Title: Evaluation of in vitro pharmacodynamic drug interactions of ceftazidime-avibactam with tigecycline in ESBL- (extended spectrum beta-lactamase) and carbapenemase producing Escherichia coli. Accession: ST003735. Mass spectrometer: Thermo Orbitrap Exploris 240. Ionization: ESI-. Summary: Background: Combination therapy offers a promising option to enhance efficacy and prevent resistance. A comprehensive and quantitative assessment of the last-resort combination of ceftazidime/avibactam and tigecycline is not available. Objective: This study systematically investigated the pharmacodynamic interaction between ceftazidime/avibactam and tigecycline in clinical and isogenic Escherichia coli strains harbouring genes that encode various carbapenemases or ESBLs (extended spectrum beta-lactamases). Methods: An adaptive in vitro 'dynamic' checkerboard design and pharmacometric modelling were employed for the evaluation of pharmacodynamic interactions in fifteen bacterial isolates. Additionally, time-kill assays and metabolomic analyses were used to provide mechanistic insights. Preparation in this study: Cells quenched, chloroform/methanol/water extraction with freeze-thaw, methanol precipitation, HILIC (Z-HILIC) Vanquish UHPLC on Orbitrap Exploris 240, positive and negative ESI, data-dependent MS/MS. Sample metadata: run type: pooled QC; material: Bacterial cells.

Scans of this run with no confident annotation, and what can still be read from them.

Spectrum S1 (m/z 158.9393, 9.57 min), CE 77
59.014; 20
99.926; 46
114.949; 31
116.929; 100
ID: Reads as inorganic or metal-containing ion.

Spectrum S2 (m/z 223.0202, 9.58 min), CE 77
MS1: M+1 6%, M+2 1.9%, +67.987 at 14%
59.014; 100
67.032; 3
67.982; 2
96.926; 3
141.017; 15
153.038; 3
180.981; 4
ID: Probably not a sample metabolite as such: salt cluster ion, C6H9O6Na2-.

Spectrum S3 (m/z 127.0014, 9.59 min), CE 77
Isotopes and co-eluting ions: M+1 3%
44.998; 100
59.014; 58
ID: Probably not a sample metabolite as such: salt cluster ion, C3H4O4Na-. This scan alone may not settle the call.

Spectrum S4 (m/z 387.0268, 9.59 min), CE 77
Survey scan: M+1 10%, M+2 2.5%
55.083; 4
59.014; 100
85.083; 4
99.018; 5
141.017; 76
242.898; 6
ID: Probably not a sample metabolite as such: salt cluster ion, C10H15O10Na4-.

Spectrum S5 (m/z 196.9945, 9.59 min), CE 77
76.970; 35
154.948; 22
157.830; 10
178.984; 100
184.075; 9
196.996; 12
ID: Reads as inorganic or metal-containing ion. This scan alone may not settle the call.

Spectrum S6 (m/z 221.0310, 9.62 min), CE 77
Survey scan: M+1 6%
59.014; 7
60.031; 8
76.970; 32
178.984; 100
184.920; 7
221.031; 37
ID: Reads as inorganic or metal-containing ion.

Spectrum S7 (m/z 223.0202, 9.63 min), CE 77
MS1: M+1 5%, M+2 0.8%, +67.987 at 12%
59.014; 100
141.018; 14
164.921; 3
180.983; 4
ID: Probably not a sample metabolite as such: salt cluster ion, C6H9O6Na2-.

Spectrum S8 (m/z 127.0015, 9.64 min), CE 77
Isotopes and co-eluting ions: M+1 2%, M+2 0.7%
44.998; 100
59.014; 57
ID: Probably not a sample metabolite as such: salt cluster ion, C3H4O4Na-. This scan alone may not settle the call.

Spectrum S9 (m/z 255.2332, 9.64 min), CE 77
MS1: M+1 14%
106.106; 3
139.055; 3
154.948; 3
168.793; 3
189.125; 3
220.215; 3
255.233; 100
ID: Tentative composition C16H31O2-.

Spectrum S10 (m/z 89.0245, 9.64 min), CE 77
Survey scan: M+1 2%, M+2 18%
42.928; 9
43.019; 40 C2H3O- loss of CH2O2
89.025; 100 C3H5O3- (precursor)
ID: Composition C3H5O3-; not identified further. This scan alone may not settle the call.

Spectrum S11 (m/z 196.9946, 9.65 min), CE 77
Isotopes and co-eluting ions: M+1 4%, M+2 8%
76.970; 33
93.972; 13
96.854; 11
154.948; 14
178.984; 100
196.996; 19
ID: Reads as inorganic or metal-containing ion. This scan alone may not settle the call.

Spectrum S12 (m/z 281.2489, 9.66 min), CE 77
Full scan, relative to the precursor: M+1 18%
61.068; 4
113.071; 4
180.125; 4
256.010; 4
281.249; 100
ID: Composition C18H33O2-; not identified further.

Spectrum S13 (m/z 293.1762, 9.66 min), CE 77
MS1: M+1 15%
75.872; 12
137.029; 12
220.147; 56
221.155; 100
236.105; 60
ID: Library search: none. Candidate ion formulas, none certain: C17H25O4- 0.90.

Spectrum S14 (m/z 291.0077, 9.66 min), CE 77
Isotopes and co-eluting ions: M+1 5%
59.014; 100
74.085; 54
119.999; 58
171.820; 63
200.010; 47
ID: Tentative composition C7H14Cl2N2O4P-.

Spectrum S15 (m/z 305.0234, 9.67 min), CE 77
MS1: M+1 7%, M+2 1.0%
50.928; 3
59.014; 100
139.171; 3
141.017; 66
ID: Probably not a sample metabolite as such: salt cluster ion, C8H12O8Na3-. This scan alone may not settle the call.

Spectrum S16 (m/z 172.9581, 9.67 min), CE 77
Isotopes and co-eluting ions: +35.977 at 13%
53.915; 7
76.970; 24 CHO2S- loss of CH4O3S
137.108; 7
154.948; 100 C2H3O4S2- loss of H2O
ID: Composition C2H5O5S2-; not identified further. This scan alone may not settle the call.

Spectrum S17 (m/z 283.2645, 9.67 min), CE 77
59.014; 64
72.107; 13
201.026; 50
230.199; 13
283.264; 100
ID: Ion C18H35O2-, likely [M-H]- of C18H36O2; structure open. The spectrum may be mixed.

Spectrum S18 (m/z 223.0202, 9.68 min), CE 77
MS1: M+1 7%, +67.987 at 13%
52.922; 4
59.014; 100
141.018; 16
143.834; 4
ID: Probably not a sample metabolite as such: salt cluster ion, C6H9O6Na2-. This scan alone may not settle the call.

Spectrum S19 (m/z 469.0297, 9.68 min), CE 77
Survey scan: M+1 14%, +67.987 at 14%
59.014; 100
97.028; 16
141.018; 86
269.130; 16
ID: Probably not a sample metabolite as such: salt cluster ion, C12H18O12Na5-. This scan alone may not settle the call.

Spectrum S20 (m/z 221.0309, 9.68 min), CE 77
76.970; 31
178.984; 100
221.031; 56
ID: Reads as inorganic or metal-containing ion.

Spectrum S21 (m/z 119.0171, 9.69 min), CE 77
47.073; 4
59.968; 11
60.975; 14 CHOS- loss of C3H6O
76.970; 62 CHO2S- loss of C3H6
101.007; 5 C4H5OS- loss of H2O
119.017; 100 C4H7O2S- (precursor)
ID: Tentative composition C4H7O2S-. Likely class: Sulfonyls. The spectrum may be mixed.

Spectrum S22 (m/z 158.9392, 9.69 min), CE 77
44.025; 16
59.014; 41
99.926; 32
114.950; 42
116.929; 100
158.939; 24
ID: Reads as inorganic or metal-containing ion.

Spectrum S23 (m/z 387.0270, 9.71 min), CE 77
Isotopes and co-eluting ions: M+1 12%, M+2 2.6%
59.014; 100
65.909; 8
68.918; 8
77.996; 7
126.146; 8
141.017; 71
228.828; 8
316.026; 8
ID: Probably not a sample metabolite as such: salt cluster ion, C10H15O10Na4-. This scan alone may not settle the call.

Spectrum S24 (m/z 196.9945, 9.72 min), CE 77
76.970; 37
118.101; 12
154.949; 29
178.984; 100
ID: Reads as inorganic or metal-containing ion. This scan alone may not settle the call.

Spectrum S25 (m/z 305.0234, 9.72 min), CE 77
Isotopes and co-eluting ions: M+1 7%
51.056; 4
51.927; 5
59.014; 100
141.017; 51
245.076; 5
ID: Probably not a sample metabolite as such: salt cluster ion, C8H12O8Na3-. This scan alone may not settle the call.
